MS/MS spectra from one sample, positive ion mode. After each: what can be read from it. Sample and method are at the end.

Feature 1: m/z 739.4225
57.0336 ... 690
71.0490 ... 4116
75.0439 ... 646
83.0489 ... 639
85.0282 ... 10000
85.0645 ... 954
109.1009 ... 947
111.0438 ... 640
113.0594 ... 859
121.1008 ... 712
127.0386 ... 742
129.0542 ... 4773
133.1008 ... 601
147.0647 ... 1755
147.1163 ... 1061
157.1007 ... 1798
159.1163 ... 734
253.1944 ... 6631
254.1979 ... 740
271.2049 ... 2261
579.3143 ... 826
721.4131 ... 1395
Mass differences fit H2O to 721.4131. Tentatively CC1OC(OC2C(OC3CCC4(C)C(=CCC5C4CCC4(C)C5CC5OC6(CCC(CO)CO6)C(C)C54)C3)OC(CO)C(O)C2O)C(O)C(O)C1O or a related isomer (C39H62O13, [M+H]+). Class: Steroids and steroid derivatives. (p = 0.52). Observed at 4.7 min.

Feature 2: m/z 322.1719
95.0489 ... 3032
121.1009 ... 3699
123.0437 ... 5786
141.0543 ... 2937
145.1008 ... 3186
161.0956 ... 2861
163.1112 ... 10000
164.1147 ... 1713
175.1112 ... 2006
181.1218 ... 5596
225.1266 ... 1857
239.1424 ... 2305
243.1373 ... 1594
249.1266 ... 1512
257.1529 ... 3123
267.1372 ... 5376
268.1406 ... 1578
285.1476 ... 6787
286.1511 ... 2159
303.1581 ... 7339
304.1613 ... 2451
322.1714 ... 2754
C18H25O5+; most likely C18H24O5 as [M+H]+. No structure assigned. The selected precursor is its M+1 isotope peak. (p = 0.80). Observed at 4.7 min.

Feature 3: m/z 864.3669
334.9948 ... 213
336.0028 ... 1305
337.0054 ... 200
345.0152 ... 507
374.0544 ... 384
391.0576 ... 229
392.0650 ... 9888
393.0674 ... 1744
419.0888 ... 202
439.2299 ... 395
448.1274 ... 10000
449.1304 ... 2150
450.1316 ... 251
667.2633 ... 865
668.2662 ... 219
Tentative composition C48H54N3O12+. Another ion of the same compound would help confirm this. (p = 0.56). Observed at 4.7 min.

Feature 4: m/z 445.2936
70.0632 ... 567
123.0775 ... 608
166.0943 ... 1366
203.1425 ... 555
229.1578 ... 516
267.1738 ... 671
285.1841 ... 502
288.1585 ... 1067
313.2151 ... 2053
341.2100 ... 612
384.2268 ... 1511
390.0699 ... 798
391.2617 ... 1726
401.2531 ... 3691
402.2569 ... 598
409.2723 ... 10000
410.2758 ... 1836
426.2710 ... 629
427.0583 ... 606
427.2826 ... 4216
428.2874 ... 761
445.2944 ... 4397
Mass differences fit H2O to 427.2826, 2 H2O to 409.2723, 3 H2O to 391.2617. C27H41O5+; most likely C27H40O5 as [M+H]+. No structure assigned. (p = 0.83). Observed at 4.7 min.

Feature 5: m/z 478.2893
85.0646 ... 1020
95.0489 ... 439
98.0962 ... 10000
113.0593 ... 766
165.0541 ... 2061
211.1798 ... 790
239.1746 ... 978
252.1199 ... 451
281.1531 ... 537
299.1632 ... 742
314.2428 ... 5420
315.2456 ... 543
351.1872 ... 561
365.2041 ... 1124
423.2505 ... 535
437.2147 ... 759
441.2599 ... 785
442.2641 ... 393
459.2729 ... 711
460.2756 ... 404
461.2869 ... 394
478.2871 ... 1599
C25H40N3O6+; most likely C25H39N3O6 as [M+H]+. No structure assigned. (p = 0.81). Observed at 4.7 min.

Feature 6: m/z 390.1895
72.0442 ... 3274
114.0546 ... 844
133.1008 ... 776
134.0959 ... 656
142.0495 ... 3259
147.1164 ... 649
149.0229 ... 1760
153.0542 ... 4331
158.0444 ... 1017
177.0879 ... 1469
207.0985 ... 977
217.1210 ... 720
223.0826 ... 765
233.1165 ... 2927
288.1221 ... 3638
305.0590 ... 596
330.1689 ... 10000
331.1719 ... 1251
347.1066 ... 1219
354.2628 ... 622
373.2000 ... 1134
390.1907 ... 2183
Mass differences fit C2H4O2 to 330.1689. C21H28NO6+; most likely C21H27NO6 as [M+H]+. No structure assigned. (p = 0.89). Observed at 4.7 min.

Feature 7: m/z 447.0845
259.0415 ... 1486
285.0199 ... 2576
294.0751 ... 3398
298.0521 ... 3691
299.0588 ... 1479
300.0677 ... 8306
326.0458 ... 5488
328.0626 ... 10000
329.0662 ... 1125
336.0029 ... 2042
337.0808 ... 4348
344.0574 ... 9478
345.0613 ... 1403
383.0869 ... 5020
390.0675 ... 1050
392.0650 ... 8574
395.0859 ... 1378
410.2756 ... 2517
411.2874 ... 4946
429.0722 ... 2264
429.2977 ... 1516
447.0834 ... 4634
C20H19N2O8S+; most likely C20H18N2O8S as [M+H]+. No structure assigned. (p = 0.81). Observed at 4.7 min.

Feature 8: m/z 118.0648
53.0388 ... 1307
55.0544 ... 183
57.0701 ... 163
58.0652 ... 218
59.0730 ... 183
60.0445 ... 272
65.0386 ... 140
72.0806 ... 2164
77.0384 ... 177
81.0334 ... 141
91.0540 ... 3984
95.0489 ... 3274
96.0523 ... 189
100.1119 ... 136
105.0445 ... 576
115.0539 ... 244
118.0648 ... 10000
Mass differences fit HCN to 91.0540. Ion formula C8H8N+; adduct and structure open. Observed at 4.7 min.

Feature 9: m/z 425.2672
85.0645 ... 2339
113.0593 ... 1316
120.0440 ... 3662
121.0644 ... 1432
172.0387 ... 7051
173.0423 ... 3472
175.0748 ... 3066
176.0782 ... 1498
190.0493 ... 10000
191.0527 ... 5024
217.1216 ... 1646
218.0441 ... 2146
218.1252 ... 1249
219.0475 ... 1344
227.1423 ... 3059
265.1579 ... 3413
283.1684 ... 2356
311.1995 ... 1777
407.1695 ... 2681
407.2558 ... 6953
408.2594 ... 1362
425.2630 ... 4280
Mass differences fit H2O to 407.2558. Tentative composition C27H37O4+. This scan alone may not settle the call. Observed at 4.7 min.

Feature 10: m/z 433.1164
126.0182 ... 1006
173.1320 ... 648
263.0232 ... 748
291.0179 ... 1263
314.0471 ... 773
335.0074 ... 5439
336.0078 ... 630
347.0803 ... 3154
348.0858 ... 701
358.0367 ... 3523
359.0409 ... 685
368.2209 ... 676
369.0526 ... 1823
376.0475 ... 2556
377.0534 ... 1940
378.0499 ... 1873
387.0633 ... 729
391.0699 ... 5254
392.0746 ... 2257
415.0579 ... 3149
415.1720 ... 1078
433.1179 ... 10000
Mass differences fit C3H6 to 391.0699, C4H8 to 377.0534. Fragments with one fitting formula: 173.1320 C13H17+, 126.0182 C5H4NO3+. Tentative formulas, best first: C19H21N4O6S+ 0.21. Observed at 4.7 min.

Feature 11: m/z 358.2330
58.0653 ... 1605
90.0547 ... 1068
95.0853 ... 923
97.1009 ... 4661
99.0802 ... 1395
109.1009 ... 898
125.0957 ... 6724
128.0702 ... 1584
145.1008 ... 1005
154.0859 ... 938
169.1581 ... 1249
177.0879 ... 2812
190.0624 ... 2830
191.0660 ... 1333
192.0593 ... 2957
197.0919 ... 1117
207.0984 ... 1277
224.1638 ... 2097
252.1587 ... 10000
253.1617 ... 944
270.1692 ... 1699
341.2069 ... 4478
Mass differences fit NH3 to 341.2069. Tentative composition C17H32N3O5+. This scan alone may not settle the call. (p = 0.81). Observed at 4.7 min.

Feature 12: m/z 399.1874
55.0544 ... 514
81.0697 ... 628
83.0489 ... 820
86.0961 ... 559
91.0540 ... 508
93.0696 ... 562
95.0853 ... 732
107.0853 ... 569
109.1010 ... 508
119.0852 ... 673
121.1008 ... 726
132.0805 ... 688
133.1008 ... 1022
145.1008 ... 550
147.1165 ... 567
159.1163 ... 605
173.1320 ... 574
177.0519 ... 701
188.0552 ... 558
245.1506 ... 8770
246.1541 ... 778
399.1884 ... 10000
Fragments with one fitting formula: 133.1008 C10H13+, 132.0805 C9H10N+, 121.1008 C9H13+, 95.0853 C7H11+, 83.0489 C5H7O+. Observed at 4.7 min.

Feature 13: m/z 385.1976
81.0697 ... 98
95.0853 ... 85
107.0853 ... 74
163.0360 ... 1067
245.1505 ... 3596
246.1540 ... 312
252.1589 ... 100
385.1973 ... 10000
C21H30NaO5+; most likely C21H30O5 as [M+Na]+. No structure assigned. (p = 0.71). Observed at 4.7 min.
Ranked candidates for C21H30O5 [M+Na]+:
  Talarolutin A, CC1CC(=O)C2=C(O1)OC1(C)CCC3C(C)(C)C(O)CC(=O)C3(C)C1C2 6%
  CC1CC(=O)C2=C(O1)OC1(C)CCC3(O)C(C)(C)CCC(=O)C3(C)C1C2 4%
  none of these 90%

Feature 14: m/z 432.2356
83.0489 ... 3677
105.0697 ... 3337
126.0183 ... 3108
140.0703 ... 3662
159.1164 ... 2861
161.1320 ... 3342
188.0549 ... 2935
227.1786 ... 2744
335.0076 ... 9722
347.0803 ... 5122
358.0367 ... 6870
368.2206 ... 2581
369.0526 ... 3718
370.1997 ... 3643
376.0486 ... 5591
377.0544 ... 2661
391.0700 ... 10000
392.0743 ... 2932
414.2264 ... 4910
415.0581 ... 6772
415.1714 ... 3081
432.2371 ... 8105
Mass differences fit CH2O2 + H2O to 368.2206. Tentative composition C24H34NO6+. This scan alone may not settle the call. (p = 0.71). Observed at 4.8 min.

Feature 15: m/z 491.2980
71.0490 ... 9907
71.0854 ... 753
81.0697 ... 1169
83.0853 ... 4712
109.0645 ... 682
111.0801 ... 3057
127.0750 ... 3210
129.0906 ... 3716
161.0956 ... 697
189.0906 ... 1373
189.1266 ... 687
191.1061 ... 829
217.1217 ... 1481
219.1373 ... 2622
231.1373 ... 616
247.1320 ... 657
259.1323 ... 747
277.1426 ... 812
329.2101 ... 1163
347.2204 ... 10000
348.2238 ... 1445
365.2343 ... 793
Tentative composition C28H43O7+. (p = 0.81). Observed at 4.8 min.

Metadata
Acquired on: Q Exactive
Method: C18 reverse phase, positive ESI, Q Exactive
Run type: pooled QC
Study: Chemical and Genetic Fungal Diversity
